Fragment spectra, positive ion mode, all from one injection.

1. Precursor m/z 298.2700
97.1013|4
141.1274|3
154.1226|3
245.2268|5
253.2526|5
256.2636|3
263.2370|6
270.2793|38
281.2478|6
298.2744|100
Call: Low-mass fragments fit 97.1013 C7H13+. It comes off at 16.3 min.

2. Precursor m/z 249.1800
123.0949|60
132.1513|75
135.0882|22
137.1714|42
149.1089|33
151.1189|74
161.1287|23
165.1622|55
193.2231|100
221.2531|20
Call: Low-mass fragments fit 161.1287 C7H17N2O2+. It comes off at 16.3 min.

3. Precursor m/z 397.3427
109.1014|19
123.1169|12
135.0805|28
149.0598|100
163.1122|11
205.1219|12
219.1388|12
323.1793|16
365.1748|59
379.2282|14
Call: Low-mass fragments fit 163.1122 C11H15O+, 135.0805 C9H11O+, 123.1169 C9H15+, 109.1014 C8H13+. It comes off at 16.3 min.

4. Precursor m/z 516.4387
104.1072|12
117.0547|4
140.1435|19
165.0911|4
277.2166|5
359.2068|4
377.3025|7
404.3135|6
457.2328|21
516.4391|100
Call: Low-mass fragments fit 140.1435 C9H18N+, 117.0547 C5H9O3+, 104.1072 C5H14NO+. It comes off at 16.4 min.

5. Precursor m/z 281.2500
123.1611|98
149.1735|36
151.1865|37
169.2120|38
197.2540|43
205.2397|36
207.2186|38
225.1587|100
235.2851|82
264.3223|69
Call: Not annotated. It comes off at 16.4 min.

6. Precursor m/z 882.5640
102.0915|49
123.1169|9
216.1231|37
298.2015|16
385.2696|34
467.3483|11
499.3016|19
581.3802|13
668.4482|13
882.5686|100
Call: Low-mass fragments fit 123.1169 C9H15+, 102.0915 C5H12NO+. It comes off at 16.5 min.

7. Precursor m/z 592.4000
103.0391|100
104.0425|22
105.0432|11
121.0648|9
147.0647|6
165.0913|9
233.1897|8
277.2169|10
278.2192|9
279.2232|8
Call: Low-mass fragments fit 121.0648 C8H9O+, 103.0391 C4H7O3+. It comes off at 16.5 min.

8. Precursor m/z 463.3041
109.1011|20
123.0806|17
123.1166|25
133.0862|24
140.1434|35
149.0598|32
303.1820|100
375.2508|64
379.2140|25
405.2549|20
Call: Low-mass fragments fit 140.1434 C9H18N+, 133.0862 C6H13O3+, 123.1166 C9H15+, 123.0806 C8H11O+, 109.1011 C8H13+. It comes off at 16.6 min.

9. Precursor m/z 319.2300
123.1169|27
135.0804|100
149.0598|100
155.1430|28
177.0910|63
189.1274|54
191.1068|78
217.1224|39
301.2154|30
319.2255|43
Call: Unassigned. It comes off at 16.6 min.

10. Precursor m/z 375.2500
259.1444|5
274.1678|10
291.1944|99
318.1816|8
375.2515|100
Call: Tentative composition C21H36NaO4+. This ion alone may not settle the call. Confidence 0.55. It comes off at 16.7 min.

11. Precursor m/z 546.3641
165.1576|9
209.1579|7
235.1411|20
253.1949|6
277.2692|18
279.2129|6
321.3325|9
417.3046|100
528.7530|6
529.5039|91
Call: The ion is C28H52NO9+. This scan alone may not settle the call. It comes off at 16.8 min.

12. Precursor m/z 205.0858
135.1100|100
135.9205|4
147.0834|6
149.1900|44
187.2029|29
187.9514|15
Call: Tentative composition C12H13O3+. This scan alone may not settle the call. Some main peaks are unassigned, so the spectrum may be mixed. It comes off at 16.9 min.

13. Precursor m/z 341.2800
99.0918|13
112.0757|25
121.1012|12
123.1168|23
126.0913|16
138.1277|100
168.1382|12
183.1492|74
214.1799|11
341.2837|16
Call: Tentative composition C19H37N2O3+. Confidence 0.63. It comes off at 16.9 min.
Fragment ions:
- 99.0918 = C5H11N2+
- 112.0757 = C6H10NO+
- 121.1012 = C9H13+
- 123.1168 = C9H15+
- 126.0913 = C7H12NO+
- 138.1277 = C9H16N+
- 168.1382 = C10H18NO+
- 183.1492 = C10H19N2O+
- 214.1799 = C12H24NO2+
- 341.2837 = precursor

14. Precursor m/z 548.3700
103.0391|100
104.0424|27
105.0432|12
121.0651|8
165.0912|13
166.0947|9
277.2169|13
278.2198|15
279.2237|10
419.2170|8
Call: Tentative composition C28H55NO7P+. This scan alone may not settle the call. Confidence 0.69. It comes off at 16.9 min.
Fragment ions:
- 103.0391 = C4H7O3+
- 121.0651 = C8H9O+
- 165.0912 = C10H13O2+
- 277.2169 = C18H29O2+

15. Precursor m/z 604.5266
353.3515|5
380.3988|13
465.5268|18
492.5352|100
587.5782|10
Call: Likely inorganic or metal-containing ion. This scan alone may not settle the call. Confidence 0.78. It comes off at 17.0 min.

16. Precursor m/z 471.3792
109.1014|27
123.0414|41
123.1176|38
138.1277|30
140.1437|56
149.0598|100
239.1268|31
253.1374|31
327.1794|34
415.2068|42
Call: Low-mass fragments fit 140.1437 C9H18N+, 138.1277 C9H16N+, 123.1176 C9H15+, 109.1014 C8H13+. It comes off at 17.1 min.

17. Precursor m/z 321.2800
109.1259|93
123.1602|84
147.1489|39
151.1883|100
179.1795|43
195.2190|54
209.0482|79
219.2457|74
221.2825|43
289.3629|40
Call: Tentative composition C21H37O2+. This scan alone may not settle the call. Some main peaks are unassigned, so the spectrum may be mixed. It comes off at 17.1 min.

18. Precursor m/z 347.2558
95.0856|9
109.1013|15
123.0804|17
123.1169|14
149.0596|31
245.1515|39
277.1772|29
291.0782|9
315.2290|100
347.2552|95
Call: Low-mass fragments fit 123.1169 C9H15+, 123.0804 C8H11O+, 109.1013 C8H13+, 95.0856 C7H11+. It comes off at 17.2 min.

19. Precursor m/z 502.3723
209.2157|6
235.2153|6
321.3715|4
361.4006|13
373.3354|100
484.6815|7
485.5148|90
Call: The ion is C27H52NO7+. This scan alone may not settle the call. Some main peaks are unassigned, so the spectrum may be mixed. It comes off at 17.2 min.

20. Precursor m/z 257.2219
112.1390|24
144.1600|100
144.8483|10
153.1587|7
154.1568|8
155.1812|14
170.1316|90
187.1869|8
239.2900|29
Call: Tentative composition C14H29N2O2+. This ion alone may not settle the call. Some main peaks are unassigned, so the spectrum may be mixed. It comes off at 17.2 min.

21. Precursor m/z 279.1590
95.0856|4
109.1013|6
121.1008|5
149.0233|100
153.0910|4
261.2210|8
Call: Ion C16H23O4+, likely [M+H]+ of C16H22O4; structure open. Class: Benzene and substituted derivatives. Confidence 1.00. It comes off at 17.3 min.
Possible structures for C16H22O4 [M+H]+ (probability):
- 0.27 Dibutyl phthalate, CCCCOC(=O)c1ccccc1C(=O)OCCCC
- 0.10 Diisobutyl phthalate, CC(C)COC(=O)c1ccccc1C(=O)OCC(C)C
- 0.08 MEHP, CCCCC(CC)COC(=O)c1ccccc1C(=O)O
- 0.05 Octyl hydrogen phthalate, CCCCCCCCOC(=O)c1ccccc1C(=O)O
- 0.50 something else
Fragment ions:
- 95.0856 = C7H11+
- 109.1013 = C8H13+
- 121.1008 = C9H13+
- 149.0233 = C8H5O3+
- 153.0910 = C9H13O2+

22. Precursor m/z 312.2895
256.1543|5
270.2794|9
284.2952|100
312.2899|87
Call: Ion C19H38NO2+, likely [M+H]+ of C19H37NO2; structure open. Confidence 0.72. It comes off at 17.3 min.
Possible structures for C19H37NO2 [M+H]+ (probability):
- 0.19 N-formyloctadecanamide, CCCCCCCCCCCCCCCCCC(=O)NC=O
- 0.81 something else
Fragment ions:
- 270.2794 = C17H36NO+ (loss of C2H2O)
- 284.2952 = C18H38NO+ (loss of CO)
- 312.2899 = precursor

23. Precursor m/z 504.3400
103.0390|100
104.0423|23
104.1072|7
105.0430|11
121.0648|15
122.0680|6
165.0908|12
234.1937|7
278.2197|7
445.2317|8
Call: Low-mass fragments fit 104.1072 C5H14NO+, 103.0390 C4H7O3+. It comes off at 17.3 min.

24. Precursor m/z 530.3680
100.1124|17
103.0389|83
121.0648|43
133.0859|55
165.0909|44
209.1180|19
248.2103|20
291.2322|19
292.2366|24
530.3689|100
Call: Low-mass fragments fit 121.0648 C8H9O+, 103.0389 C4H7O3+, 100.1124 C6H14N+. It comes off at 17.4 min.

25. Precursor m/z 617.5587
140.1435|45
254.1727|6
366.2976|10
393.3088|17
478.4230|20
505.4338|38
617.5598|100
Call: Likely inorganic or metal-containing ion. This scan alone may not settle the call. Confidence 0.78. It comes off at 17.4 min.

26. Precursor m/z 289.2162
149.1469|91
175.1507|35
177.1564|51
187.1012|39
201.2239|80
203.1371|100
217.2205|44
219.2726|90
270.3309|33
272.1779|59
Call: The ion is C19H29O2+. This scan alone may not settle the call. Some main peaks are unassigned, so the spectrum may be mixed. It comes off at 17.4 min.

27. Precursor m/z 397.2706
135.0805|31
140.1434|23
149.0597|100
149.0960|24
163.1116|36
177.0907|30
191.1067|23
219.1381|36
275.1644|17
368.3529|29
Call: Low-mass fragments fit 140.1434 C9H18N+, 135.0805 C9H11O+. It comes off at 17.4 min.

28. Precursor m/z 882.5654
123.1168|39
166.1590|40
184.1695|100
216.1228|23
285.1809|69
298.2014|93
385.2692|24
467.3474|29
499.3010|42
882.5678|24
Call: Low-mass fragments fit 166.1590 C11H20N+, 123.1168 C9H15+. It comes off at 17.6 min.

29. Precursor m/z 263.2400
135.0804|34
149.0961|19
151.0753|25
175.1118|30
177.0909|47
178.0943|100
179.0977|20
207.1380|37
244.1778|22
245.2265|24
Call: Not annotated. It comes off at 17.6 min.

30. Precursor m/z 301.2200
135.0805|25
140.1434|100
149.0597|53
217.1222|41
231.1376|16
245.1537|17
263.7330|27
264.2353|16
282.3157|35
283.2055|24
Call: Unknown. It comes off at 17.6 min.

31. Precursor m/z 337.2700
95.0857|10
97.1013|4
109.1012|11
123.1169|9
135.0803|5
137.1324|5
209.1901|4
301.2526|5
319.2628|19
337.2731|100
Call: Low-mass fragments fit 137.1324 C10H17+, 123.1169 C9H15+, 109.1012 C8H13+, 97.1013 C7H13+, 95.0857 C7H11+. It comes off at 17.7 min.

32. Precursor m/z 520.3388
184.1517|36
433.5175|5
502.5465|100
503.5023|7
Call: The ion is C26H51NO7P+. This scan alone may not settle the call. Some main peaks are unassigned, so the spectrum may be mixed. It comes off at 17.7 min.

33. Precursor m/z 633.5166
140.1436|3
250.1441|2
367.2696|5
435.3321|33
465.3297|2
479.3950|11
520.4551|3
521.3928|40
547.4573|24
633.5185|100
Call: Likely inorganic or metal-containing ion. This scan alone may not settle the call. Confidence 0.68. It comes off at 17.7 min.

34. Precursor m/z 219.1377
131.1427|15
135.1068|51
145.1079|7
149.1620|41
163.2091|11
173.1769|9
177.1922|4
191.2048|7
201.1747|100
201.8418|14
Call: The ion is C14H19O2+. This scan alone may not settle the call. Some main peaks are unassigned, so the spectrum may be mixed. It comes off at 17.8 min.

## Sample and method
Species: Homo sapiens
Instrument: LTQ Orbitrap Velos
Study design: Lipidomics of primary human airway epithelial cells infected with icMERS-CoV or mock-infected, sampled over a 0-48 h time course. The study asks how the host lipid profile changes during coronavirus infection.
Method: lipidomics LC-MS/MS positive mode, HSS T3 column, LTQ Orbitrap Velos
Material: primary human airway epithelial cells
Time: 12 h
Treatment: icMERS-CoV infection
Dataset: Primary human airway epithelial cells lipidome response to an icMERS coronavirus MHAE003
